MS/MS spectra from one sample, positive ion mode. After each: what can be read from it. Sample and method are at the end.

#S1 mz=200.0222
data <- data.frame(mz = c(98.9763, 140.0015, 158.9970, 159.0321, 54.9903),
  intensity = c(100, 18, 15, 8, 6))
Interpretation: Reads as calcium adduct ion (CaC6H10NO4+). Elutes at 227 s.

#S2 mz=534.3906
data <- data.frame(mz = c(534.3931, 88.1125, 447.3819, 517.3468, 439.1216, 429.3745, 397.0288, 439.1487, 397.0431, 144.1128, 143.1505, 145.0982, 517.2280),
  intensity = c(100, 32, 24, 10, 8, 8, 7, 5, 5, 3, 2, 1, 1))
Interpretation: Low-mass fragments fit 144.1128 C6H14N3O+, 88.1125 C5H14N+. No formula scored well. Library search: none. Elutes at 223 s.

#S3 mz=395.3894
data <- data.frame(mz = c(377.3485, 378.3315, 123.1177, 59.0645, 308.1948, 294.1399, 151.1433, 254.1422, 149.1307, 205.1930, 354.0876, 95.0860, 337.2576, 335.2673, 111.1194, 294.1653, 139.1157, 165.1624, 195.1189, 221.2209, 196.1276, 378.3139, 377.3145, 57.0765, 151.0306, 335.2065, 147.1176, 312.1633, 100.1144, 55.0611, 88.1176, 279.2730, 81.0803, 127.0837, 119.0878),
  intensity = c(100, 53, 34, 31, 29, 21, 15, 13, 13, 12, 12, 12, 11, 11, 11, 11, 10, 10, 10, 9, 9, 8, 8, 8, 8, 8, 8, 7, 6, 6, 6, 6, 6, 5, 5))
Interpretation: Low-mass fragments fit 147.1176 C11H15+, 123.1177 C9H15+, 95.0860 C7H11+. No formula scored well. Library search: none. Elutes at 227 s.

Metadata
Source: Homo sapiens
Sample metadata: clinical group: control (non-SIDS death); method: positive mode; material: postmortem serum
Project: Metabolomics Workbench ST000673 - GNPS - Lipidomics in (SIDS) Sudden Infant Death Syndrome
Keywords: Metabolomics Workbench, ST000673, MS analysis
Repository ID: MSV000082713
